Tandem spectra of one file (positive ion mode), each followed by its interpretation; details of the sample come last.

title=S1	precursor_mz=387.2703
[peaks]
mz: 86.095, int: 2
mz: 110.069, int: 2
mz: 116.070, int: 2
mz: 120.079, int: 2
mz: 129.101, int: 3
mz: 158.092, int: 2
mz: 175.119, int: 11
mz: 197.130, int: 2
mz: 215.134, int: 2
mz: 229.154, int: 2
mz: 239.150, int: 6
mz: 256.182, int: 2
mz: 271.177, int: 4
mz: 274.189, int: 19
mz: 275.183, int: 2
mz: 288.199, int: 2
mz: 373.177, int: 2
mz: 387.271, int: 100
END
Tentative composition C17H35N6O4+. Confidence 0.56. Observed at 1.1 min.
Chance of each structure for C17H34N6O4 [M+H]+: 0.32 isoleucylvalylarginine, CCC(C)C(N)C(=O)NC(C(=O)NC(CCCN=C(N)N)C(=O)O)C(C)C; 0.09 VIR, CCC(C)C(NC(=O)C(N)C(C)C)C(=O)NC(CCCN=C(N)N)C(=O)O; 0.04 leucylvalylarginine, CC(C)CC(N)C(=O)NC(C(=O)NC(CCCNC(=N)N)C(=O)O)C(C)C; 0.55 not listed
Assigned peaks: 86.095 C5H12N+; 116.070 C5H10NO2+; 129.101 C6H13N2O+; 229.154 C11H21N2O3+; 239.150 C13H21NO3+•; 274.189 C16H24N3O+; 275.183 C15H23N4O+; 288.199 C12H26N5O3+ (C5H9NO lost); 387.271 C17H35N6O4+ (precursor)

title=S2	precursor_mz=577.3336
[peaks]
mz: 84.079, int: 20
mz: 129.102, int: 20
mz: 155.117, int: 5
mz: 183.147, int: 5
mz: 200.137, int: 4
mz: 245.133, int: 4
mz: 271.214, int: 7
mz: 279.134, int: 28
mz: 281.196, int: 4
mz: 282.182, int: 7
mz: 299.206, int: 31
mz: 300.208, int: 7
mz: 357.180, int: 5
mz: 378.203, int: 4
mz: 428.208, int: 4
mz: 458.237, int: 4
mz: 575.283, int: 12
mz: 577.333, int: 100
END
Ion C28H45N6O7+, likely [M+H]+ of C28H44N6O7; structure open. Confidence 0.77. Observed at 1.3 min.
Assigned peaks: 84.079 C5H10N+; 129.102 C6H13N2O+; 155.117 C8H15N2O+; 183.147 C10H19N2O+; 200.137 C9H18N3O2+; 245.133 C8H17N6O3+; 271.214 C18H27N2+; 281.196 C14H25N4O2+; 282.182 C19H24NO+; 299.206 C14H27N4O3+; 428.208 C18H30N5O7+; 458.237 C23H32N5O5+; 577.333 C28H45N6O7+ (precursor)

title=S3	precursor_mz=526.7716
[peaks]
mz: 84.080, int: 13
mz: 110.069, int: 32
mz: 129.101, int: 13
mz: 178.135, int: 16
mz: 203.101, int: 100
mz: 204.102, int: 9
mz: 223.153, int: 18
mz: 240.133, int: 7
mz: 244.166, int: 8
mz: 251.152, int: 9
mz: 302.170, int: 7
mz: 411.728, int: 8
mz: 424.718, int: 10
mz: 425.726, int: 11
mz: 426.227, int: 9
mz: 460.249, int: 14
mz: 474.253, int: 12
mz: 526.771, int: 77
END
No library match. Formula: undetermined. Low-mass fragments fit 84.080 C5H10N+. Observed at 0.7 min.

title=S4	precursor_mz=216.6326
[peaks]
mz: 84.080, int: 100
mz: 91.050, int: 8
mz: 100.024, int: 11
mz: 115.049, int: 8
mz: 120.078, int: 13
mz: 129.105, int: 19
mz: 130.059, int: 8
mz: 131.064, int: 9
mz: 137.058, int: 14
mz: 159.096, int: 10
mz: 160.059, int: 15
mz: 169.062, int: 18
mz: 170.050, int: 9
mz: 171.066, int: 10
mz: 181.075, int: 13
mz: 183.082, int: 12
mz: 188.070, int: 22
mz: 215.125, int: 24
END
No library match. Formula: undetermined. Observed at 2.0 min.

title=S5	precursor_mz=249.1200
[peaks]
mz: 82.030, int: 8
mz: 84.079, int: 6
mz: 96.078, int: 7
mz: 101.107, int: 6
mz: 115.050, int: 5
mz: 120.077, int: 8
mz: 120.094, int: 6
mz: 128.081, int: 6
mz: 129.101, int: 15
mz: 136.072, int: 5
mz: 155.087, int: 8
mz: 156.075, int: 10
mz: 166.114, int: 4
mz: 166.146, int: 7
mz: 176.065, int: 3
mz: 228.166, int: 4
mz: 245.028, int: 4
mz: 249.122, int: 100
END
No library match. Formula: undetermined. Low-mass fragments fit 101.107 C5H13N2+, 84.079 C5H10N+. Observed at 2.0 min.

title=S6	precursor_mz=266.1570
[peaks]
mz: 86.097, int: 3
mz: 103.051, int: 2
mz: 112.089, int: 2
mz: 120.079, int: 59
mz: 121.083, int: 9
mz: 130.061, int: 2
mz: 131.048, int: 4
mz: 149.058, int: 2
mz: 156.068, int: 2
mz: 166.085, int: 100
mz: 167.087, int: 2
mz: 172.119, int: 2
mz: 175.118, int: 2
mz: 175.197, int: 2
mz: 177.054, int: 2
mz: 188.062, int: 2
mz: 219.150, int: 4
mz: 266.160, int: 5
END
Tentative composition C14H21N2O3+. The selected precursor is its M+1 isotope peak. Confidence 0.55. Observed at 1.6 min.

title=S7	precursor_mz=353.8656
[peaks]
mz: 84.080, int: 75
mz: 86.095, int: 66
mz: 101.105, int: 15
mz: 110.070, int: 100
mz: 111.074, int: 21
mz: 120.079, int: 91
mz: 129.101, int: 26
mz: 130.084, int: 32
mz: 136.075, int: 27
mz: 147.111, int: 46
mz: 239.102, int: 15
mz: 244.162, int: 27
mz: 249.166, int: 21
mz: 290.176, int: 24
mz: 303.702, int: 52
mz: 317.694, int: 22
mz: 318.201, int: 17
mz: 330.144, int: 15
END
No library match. Formula: undetermined. Low-mass fragments fit 147.111 C6H15N2O2+, 101.105 C5H13N2+, 86.095 C5H12N+, 84.080 C5H10N+. Observed at 2.1 min.

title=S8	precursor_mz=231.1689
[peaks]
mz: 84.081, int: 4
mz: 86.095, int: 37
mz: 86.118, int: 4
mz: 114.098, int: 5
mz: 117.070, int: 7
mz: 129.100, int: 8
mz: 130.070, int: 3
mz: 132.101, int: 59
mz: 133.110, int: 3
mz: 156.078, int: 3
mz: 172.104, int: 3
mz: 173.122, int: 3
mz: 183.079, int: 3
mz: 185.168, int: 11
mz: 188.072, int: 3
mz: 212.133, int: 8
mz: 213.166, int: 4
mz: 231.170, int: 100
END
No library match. Tentative formulas, best first: C11H23N2O3+ (45% of fragment height). Low-mass fragments fit 86.095 C5H12N+, 84.081 C5H10N+. Observed at 0.9 min.

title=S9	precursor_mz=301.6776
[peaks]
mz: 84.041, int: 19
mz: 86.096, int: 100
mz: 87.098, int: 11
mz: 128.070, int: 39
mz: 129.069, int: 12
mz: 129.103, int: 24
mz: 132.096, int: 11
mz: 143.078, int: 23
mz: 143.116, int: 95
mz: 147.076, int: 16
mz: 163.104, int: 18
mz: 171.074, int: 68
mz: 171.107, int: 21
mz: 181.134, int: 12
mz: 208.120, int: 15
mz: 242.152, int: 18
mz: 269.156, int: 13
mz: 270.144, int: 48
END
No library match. Formula: undetermined. Low-mass fragments fit 86.096 C5H12N+. Observed at 1.3 min.

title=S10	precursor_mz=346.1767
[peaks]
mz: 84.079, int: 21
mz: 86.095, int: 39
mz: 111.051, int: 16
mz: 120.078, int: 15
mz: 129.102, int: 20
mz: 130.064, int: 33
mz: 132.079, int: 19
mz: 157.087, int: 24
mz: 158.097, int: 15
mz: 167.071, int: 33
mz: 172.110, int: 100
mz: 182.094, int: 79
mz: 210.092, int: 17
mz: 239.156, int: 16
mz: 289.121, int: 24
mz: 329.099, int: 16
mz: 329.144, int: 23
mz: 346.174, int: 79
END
Tentative composition C18H24N3O4+. Confidence 0.57. Observed at 1.7 min.
Assigned peaks: 84.079 C5H10N+; 86.095 C5H12N+; 129.102 C6H13N2O+; 130.064 C9H8N+; 132.079 C9H10N+; 157.087 C11H11N+•; 167.071 C12H9N+•; 172.110 C12H14N+; 182.094 C13H12N+; 346.174 C18H24N3O4+ (precursor)

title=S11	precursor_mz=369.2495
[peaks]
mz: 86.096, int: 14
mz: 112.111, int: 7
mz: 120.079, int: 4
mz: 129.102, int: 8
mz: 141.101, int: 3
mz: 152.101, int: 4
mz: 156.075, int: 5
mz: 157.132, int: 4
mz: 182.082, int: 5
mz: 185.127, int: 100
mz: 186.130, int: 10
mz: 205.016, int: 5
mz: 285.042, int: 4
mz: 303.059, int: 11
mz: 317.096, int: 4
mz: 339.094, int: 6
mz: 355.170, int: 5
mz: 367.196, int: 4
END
Tentative composition C18H33N4O4+. Confidence 0.80. Observed at 1.9 min.
Assigned peaks: 86.096 C5H12N+; 112.111 C7H14N+; 129.102 C6H13N2O+; 156.075 C6H10N3O2+; 185.127 C9H17N2O2+

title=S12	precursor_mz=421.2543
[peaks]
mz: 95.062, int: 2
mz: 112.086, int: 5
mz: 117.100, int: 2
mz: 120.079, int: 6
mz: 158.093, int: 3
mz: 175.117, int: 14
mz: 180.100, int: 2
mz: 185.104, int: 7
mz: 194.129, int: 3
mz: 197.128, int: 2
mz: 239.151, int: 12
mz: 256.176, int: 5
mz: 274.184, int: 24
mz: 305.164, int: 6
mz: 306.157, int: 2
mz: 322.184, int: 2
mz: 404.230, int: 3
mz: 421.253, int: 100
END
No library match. Formula: undetermined. Low-mass fragments fit 117.100 C5H13N2O+. Observed at 1.5 min.

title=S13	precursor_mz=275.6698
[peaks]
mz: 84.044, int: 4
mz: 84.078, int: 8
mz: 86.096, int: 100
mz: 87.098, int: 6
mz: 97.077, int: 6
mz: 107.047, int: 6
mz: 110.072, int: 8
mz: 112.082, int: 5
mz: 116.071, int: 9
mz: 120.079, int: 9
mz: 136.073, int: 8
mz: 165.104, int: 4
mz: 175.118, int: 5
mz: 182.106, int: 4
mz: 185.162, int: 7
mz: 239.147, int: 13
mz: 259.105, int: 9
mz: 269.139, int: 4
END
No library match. Formula: undetermined. Observed at 1.2 min.

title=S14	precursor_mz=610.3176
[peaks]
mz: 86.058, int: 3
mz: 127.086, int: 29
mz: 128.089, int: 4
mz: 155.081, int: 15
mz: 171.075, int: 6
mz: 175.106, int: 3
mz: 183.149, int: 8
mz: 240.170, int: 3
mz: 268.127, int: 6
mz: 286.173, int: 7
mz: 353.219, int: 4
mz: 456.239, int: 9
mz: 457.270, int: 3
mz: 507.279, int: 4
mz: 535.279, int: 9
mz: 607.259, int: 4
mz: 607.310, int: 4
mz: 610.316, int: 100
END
Tentative composition C27H44N7O9+. This scan alone may not settle the call. Confidence 0.71. Observed at 2.1 min.
Assigned peaks: 127.086 C6H11N2O+; 155.081 C7H11N2O2+; 171.075 C7H11N2O3+; 175.106 C7H15N2O3+; 183.149 C10H19N2O+; 353.219 C22H29N2O2+; 507.279 C25H39N4O7+; 535.279 C25H39N6O7+ (C2H5NO2 lost); 610.316 C27H44N7O9+ (precursor)

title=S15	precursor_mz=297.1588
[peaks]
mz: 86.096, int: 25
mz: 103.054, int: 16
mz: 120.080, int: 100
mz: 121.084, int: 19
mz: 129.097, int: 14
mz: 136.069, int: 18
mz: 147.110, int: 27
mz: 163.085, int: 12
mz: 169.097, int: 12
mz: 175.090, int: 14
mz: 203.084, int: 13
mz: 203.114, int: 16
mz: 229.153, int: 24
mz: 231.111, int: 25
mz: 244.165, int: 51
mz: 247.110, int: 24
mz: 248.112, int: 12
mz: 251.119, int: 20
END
Tentative composition C18H21N2O2+. This scan alone may not settle the call. Observed at 1.8 min.

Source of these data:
Organism listed for the study: Homo sapiens
Acquired on: maXis
Medium: brain heart infusion broth
Setting: anaerobic
Extract: SPE, 100% methanol elution
Method: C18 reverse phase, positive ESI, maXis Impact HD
Material: culture supernatant
Strain: Veillonella sp. AS16
Study: HMP cultures full set
